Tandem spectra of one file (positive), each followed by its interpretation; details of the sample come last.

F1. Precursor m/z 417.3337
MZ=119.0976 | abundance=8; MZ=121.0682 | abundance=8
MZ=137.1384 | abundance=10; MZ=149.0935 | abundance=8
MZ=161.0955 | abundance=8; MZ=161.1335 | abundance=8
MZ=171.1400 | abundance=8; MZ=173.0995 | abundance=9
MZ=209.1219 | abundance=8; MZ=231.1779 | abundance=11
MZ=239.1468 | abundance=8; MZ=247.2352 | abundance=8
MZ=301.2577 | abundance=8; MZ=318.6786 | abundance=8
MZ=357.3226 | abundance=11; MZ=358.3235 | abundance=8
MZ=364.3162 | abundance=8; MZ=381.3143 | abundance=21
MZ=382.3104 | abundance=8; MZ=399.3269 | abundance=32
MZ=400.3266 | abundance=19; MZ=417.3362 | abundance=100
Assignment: Best ion formula, uncertain: C27H45O3+. RT = 9.5 min

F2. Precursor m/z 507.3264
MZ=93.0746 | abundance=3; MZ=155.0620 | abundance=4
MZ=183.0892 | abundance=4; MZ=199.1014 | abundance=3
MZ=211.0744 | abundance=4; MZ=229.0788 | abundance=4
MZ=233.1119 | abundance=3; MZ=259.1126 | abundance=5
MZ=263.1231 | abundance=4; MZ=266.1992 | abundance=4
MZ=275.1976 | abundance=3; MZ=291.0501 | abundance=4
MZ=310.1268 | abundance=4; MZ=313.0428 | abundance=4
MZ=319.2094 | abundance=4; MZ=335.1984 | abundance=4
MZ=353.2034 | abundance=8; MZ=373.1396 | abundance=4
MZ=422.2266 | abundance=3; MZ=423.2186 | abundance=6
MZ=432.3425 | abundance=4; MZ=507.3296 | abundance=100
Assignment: Best ion formula, uncertain: C27H48NaO7+. Another ion of the same compound would help confirm this. RT = 6.4 min

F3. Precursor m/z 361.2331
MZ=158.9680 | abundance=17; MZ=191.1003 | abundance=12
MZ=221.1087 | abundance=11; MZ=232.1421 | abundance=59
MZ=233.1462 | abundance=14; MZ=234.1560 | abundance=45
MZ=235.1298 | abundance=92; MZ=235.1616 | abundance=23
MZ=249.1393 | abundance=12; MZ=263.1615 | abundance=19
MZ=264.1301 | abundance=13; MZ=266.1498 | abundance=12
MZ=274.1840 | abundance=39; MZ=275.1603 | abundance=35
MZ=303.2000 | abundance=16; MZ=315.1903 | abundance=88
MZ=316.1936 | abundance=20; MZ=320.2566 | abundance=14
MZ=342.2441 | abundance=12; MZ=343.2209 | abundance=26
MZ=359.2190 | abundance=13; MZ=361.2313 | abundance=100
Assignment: Best ion formula, uncertain: C20H34NaO4+. This scan alone may not settle the call. (p = 0.71). RT = 7.4 min.
Peaks: 235.1298 C12H20NaO3+; 275.1603 C15H24NaO3+ (C5H10O lost); 315.1903 C18H28NaO3+ (C2H6O lost); 343.2209 C20H32NaO3+ (H2O lost); 361.2313 C20H34NaO4+ (precursor)

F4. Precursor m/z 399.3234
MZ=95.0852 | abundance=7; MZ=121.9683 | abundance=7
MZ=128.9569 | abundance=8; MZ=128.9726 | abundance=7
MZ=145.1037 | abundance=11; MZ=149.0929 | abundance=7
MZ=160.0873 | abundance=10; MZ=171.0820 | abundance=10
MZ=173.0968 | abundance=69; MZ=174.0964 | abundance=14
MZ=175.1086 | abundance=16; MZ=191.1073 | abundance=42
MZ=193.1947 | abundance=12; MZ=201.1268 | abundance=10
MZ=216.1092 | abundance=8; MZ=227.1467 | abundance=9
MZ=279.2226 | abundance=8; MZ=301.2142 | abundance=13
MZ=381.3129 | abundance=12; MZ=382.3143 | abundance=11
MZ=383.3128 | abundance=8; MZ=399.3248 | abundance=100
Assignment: Best ion formula, uncertain: C27H43O2+. (p = 0.82). RT = 8.8 min.
Peaks: 95.0852 C7H11+; 171.0820 C12H11O+; 173.0968 C12H13O+; 191.1073 C12H15O2+; 193.1947 C14H25+; 201.1268 C14H17O+; 301.2142 C20H29O2+ (C7H14 lost); 381.3129 C27H41O+ (H2O lost); 399.3248 C27H43O2+ (precursor)

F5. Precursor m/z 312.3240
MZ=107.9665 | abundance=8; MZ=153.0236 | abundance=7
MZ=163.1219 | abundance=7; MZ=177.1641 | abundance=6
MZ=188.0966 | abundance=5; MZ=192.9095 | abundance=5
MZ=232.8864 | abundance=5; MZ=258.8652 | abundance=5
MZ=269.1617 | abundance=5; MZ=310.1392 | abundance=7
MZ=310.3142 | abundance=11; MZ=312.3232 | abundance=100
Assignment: Best ion formula, uncertain: C20H42NO+. This scan alone may not settle the call. RT = 9.5 min

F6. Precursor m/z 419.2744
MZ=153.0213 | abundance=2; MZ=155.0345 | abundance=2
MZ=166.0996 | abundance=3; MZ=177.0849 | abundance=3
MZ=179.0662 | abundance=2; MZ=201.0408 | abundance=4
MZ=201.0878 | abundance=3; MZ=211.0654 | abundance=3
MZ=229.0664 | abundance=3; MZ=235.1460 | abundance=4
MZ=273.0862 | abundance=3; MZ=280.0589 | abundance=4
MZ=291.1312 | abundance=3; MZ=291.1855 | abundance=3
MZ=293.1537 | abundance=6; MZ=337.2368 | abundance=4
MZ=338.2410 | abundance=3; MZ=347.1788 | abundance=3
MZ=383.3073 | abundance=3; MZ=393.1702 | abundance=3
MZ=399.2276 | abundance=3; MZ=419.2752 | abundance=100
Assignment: Best ion formula, uncertain: C23H40NaO5+. Another ion of the same compound would help confirm this. RT = 6.5 min

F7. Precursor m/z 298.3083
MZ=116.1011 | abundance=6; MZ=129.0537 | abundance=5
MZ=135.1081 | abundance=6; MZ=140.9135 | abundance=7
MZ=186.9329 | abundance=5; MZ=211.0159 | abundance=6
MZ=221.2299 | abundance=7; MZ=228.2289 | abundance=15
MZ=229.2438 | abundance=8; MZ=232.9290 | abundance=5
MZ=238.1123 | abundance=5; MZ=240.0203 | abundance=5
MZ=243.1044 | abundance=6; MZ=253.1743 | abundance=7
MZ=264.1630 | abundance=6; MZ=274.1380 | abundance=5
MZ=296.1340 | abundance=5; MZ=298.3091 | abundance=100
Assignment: Composition C19H40NO+; not identified further. This scan alone may not settle the call. RT = 8.7 min

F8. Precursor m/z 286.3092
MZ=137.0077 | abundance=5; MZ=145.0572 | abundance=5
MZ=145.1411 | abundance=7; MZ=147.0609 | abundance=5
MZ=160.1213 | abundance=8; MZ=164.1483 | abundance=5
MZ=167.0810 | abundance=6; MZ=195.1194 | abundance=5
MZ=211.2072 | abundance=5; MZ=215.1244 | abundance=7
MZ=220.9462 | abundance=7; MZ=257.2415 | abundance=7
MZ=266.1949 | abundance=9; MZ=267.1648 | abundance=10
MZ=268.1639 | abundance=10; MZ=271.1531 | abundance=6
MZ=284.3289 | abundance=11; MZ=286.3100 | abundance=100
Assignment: Best ion formula, uncertain: C18H40NO+. This scan alone may not settle the call. RT = 7.6 min

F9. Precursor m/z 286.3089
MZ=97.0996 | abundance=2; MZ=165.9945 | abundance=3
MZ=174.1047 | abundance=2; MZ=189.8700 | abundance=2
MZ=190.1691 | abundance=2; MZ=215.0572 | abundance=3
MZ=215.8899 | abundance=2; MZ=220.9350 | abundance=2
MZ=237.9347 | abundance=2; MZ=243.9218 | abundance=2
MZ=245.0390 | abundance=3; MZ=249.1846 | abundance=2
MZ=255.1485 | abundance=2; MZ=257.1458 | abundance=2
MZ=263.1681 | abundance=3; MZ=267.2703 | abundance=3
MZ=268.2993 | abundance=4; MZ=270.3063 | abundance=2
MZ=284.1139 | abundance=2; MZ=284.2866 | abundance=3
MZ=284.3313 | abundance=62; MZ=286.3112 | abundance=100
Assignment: Composition C18H40NO+; not identified further. This scan alone may not settle the call. RT = 7.1 min

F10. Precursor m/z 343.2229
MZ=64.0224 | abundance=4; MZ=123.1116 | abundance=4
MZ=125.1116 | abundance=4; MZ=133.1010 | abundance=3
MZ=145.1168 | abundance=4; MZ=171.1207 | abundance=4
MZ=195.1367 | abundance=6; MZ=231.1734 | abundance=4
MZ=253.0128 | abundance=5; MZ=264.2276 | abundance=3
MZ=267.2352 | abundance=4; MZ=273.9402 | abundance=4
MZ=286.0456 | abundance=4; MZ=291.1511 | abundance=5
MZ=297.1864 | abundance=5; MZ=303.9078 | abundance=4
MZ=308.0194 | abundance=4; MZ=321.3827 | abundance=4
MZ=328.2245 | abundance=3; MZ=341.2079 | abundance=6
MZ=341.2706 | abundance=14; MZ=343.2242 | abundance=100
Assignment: Best ion formula, uncertain: C20H32NaO3+. Another ion of the same compound would help confirm this. RT = 6.8 min

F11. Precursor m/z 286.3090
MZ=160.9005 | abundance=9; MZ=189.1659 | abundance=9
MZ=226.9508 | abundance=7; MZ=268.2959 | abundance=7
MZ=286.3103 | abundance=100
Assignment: Best ion formula, uncertain: C18H40NO+. This scan alone may not settle the call. RT = 6.7 min

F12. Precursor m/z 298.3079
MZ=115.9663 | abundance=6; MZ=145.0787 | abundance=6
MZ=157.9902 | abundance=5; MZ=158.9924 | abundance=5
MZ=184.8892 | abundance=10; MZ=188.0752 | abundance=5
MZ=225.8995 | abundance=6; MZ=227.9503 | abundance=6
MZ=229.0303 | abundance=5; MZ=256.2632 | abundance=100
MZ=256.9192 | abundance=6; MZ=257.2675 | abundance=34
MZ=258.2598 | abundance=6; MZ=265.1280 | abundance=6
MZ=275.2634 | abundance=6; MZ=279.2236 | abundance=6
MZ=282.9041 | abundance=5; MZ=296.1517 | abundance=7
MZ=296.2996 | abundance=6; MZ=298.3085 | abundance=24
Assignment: Likely formula C19H39NO ([M+H]+, ion C19H40NO+). This scan alone may not settle the call. (p = 0.84). RT = 9.3 min.
Peaks: 256.2632 C16H34NO+ (C3H6 lost); 298.3085 C19H40NO+ (precursor)
Candidates for C19H39NO [M+H]+, with the chance of each: Palmitoylisopropylamide, CCCCCCCCCCCCCCCC(=O)NC(C)C 0.30; Hexadecanoic acid propylamide, CCCCCCCCCCCCCCCC(=O)NCCC 0.03; other 0.67

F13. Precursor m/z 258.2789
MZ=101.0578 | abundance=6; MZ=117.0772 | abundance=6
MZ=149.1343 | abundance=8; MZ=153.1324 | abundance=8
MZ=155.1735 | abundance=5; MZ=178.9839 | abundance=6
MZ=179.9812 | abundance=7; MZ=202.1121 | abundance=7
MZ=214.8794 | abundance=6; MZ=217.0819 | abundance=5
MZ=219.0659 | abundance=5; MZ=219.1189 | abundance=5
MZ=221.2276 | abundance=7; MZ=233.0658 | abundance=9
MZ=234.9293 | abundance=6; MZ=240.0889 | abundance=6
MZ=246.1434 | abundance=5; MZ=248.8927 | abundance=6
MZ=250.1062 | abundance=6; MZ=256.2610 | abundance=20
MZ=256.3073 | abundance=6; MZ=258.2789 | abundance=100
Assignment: Best ion formula, uncertain: C16H36NO+. This scan alone may not settle the call. RT = 8.2 min

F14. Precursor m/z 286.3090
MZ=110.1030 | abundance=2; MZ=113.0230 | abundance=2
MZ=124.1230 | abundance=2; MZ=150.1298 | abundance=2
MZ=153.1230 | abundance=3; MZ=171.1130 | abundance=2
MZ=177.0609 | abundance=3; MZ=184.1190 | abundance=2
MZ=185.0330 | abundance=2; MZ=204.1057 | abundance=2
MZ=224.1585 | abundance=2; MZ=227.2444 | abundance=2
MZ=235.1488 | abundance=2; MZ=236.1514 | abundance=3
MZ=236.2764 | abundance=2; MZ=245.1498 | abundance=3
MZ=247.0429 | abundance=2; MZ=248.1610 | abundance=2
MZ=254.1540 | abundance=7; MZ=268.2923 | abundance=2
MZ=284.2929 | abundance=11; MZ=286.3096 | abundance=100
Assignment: Composition C18H40NO+; not identified further. This scan alone may not settle the call. RT = 9.2 min

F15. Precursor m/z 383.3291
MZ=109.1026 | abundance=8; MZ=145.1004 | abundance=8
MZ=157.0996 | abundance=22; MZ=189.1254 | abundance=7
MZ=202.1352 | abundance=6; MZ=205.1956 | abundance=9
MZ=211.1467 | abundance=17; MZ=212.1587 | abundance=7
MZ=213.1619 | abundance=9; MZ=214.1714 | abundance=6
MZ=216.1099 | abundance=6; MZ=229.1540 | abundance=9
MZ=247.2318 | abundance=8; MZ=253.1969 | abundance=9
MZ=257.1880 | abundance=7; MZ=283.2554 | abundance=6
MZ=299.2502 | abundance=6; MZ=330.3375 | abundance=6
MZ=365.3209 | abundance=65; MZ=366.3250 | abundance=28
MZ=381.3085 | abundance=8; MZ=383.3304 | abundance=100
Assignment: Best ion formula, uncertain: C27H43O+. (p = 0.68). RT = 9.5 min.
Peaks: 109.1026 C8H13+; 145.1004 C11H13+; 157.0996 C12H13+; 189.1254 C13H17O+; 205.1956 C15H25+; 211.1467 C16H19+; 213.1619 C16H21+; 253.1969 C19H25+; 257.1880 C18H25O+; 365.3209 C27H41+ (H2O lost); 383.3304 C27H43O+ (precursor)
Candidates for C27H42O [M+H]+, with the chance of each: 7-dehydrodesmosterol, CC(C)=CCCC(C)C1CCC2C3=CC=C4CC(O)CCC4(C)C3CCC21C 0.30; CC(C)CCCC(C)C1CCC2C3=CC=C4CC(O)C=CC4(C)C3CCC21C 0.07; CC(C)CCCC(C)C1CCC2C3=CC=C4CC(O)CCC4(C)C3=CCC21C 0.05; other 0.58

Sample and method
Source: Cyanobacteria
Instrument: maXis
Preparation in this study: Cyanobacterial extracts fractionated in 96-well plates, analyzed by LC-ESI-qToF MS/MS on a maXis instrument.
Run details: method: LC-ESI-qToF MS/MS, maXis
Title: Cyanobacteria
